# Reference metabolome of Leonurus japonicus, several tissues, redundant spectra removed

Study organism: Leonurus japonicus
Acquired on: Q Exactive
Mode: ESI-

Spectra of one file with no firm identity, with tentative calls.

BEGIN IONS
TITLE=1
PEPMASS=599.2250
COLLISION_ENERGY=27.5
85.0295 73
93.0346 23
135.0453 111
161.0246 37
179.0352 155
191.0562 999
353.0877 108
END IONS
Fragments with one fitting formula: 85.0295 C4H5O2-. Ranked ion formulas (unconfirmed): C30H35N2O11-, score 0.45. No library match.

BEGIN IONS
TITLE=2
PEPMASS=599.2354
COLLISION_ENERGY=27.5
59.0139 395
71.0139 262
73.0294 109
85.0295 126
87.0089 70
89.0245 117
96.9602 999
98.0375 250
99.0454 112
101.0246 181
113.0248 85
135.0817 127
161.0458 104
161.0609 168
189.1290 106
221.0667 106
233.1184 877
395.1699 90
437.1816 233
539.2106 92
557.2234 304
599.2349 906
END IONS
Tentative composition C28H39O14-.
Annotated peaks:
- 59.0139 C2H3O2-
- 71.0139 C3H3O2-
- 73.0294 C3H5O2-
- 85.0295 C4H5O2-
- 87.0089 C3H3O3-
- 89.0245 C3H5O3-
- 99.0454 C5H7O2-
- 101.0246 C4H5O3-
- 113.0248 C5H5O3-
- 135.0817 C9H11O-
- 161.0458 C6H9O5-
- 161.0609 C10H9O2-
- 189.1290 C13H17O-
- 221.0667 C8H13O7-
- 233.1184 C14H17O3-
- 437.1816 C22H29O9- (loss of C6H10O5)
- 557.2234 C26H37O13- (loss of C2H2O)
- 599.2349 C28H39O14- precursor

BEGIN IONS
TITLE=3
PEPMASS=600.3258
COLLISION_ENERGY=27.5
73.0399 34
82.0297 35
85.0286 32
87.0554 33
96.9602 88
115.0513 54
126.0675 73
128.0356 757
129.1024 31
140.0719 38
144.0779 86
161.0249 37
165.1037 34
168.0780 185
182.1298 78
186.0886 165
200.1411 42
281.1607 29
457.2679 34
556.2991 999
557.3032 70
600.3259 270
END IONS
Fragments with one fitting formula: 168.0780 C7H10N3O2-, 144.0779 C5H10N3O2-, 128.0356 C5H6NO3-, 126.0675 C5H8N3O-, 115.0513 C4H7N2O2-. Formula: undetermined. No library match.

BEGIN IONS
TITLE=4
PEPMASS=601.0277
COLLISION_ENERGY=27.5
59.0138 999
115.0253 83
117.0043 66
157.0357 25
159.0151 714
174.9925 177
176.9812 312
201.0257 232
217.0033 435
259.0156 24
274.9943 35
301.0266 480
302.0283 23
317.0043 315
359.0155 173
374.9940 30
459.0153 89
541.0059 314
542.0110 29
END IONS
Losses from the precursor: C2H4O2 to 541.0059. Fragments with one fitting formula: 59.0138 C2H3O2-. Formula: undetermined. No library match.

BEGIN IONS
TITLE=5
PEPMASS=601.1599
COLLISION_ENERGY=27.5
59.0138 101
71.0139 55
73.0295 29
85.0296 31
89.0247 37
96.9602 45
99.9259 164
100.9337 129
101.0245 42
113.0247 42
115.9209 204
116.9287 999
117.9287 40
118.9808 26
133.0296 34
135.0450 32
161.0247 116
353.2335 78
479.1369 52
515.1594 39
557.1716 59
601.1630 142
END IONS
Fragments with one fitting formula: 71.0139 C3H3O2-, 59.0138 C2H3O2-. Formula: undetermined. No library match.

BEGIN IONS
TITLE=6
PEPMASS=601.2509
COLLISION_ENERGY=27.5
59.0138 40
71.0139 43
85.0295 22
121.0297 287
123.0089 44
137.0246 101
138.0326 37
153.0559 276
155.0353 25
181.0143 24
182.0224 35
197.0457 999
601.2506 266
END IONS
Ranked ion formulas (unconfirmed): C28H41O14-, score 0.88. If right, neutral C28H42O14, [M-H]-. Under C28H41O14-: assigned ions: 197.0457 C9H9O5-, 153.0559 C8H9O3-, 137.0246 C7H5O3-, 121.0297 C7H5O2-, 71.0139 C3H3O2-, 59.0138 C2H3O2-. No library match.

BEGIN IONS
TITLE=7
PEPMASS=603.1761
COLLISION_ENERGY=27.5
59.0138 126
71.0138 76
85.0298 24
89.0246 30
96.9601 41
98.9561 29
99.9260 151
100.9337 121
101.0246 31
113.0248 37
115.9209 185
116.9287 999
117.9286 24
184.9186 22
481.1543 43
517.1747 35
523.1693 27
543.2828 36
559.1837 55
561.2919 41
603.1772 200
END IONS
Fragments with one fitting formula: 71.0138 C3H3O2-, 59.0138 C2H3O2-. Formula: undetermined. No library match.

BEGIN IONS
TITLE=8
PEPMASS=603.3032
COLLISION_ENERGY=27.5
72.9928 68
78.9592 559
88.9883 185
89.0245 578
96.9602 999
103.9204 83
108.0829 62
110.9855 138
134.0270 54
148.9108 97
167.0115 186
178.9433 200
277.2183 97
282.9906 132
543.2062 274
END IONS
Fragments with one fitting formula: 89.0245 C3H5O3-, 72.9928 C2HO3-. Formula: undetermined. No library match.
